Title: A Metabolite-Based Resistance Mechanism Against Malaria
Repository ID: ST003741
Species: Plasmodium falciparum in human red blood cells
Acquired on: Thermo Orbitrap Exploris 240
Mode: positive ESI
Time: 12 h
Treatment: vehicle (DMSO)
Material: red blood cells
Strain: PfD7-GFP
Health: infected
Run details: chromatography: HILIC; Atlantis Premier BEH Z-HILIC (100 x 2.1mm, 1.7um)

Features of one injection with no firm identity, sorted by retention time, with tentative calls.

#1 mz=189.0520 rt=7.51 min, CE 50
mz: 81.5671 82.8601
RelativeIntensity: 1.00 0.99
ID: Best ion formula, uncertain: C6H14KO4+. This ion alone may not settle the call. Much of the strong signal is not assigned to this ion.

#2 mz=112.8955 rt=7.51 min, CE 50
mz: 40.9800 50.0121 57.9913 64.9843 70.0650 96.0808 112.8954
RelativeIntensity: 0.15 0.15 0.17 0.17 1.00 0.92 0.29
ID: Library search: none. Formula: undetermined. The spectrum may be mixed.

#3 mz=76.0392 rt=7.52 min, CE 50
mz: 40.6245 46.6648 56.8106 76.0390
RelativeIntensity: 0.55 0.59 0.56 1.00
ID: Best ion formula, uncertain: C2H6NO2+. A better scan would help confirm this. Much of the strong signal is not assigned to this ion.

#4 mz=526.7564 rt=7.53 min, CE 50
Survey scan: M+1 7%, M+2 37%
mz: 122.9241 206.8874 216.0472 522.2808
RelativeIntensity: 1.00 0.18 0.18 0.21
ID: Likely inorganic or metal-containing ion. Confidence 0.65.

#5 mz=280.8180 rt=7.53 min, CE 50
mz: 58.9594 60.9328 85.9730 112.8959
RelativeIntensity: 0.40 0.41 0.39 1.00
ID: Likely inorganic or metal-containing ion. Confidence 0.65.

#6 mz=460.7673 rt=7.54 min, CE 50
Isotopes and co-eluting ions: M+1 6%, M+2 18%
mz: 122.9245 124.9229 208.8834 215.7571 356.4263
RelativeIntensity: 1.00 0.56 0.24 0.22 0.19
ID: Likely inorganic or metal-containing ion. Confidence 0.65.

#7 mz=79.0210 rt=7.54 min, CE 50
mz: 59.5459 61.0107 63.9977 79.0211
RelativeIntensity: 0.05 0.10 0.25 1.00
ann: - [C2H5S+] - [precursor]
ID: C2H6OS, seen as [M+H]+; assigned to Dimethyl sulfoxide, C[S+](C)[O-]. Confidence 0.90.
Candidates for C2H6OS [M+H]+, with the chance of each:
- Dimethyl sulfoxide, C[S+](C)[O-]: 0.90
- something else: 0.10

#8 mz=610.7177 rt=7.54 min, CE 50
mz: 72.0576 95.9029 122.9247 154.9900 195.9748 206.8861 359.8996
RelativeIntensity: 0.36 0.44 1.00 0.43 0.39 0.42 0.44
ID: Likely inorganic or metal-containing ion. Confidence 0.65.

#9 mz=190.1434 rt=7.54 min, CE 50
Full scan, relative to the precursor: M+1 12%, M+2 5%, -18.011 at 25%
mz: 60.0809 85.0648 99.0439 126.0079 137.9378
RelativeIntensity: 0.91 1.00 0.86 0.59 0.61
ann: [C3H10N+] [C5H9O+] [C5H7O2+] - -
ID: Likely formula C9H19NO3 ([M+H]+, ion C9H20NO3+). Confidence 0.73.

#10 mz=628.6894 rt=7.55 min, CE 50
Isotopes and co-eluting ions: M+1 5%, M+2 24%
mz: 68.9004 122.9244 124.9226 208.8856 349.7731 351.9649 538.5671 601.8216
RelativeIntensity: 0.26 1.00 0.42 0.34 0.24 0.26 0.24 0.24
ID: Likely inorganic or metal-containing ion. Confidence 0.65.

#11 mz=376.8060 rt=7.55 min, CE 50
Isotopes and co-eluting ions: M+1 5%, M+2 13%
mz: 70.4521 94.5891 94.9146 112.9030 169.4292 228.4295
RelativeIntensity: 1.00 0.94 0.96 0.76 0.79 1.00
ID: Likely inorganic or metal-containing ion. A better scan would help confirm this. Confidence 0.78.

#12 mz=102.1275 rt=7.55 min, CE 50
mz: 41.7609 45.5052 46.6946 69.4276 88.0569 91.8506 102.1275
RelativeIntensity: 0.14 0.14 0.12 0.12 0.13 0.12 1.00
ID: The ion is C6H16N+. A better scan would help confirm this.

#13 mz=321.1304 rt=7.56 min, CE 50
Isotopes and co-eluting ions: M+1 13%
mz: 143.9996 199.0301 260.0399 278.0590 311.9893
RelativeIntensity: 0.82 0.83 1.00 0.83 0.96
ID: Best ion formula, uncertain: C12H26KO7+. This ion alone may not settle the call. Much of the strong signal is not assigned to this ion.

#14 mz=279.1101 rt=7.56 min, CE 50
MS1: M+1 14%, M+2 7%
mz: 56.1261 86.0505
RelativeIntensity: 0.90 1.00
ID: The ion is C12H20KN2O3+. This ion alone may not settle the call. Much of the strong signal is not assigned to this ion.

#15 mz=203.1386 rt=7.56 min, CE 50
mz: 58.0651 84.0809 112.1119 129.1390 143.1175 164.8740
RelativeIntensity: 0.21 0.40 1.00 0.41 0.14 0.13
ann: [C3H8N+] [C5H10N+] [C7H14N+] [C7H17N2+] [C7H15N2O+] -
ID: Likely formula C9H18N2O3 ([M+H]+, ion C9H19N2O3+). Confidence 0.71. The spectrum may be mixed.
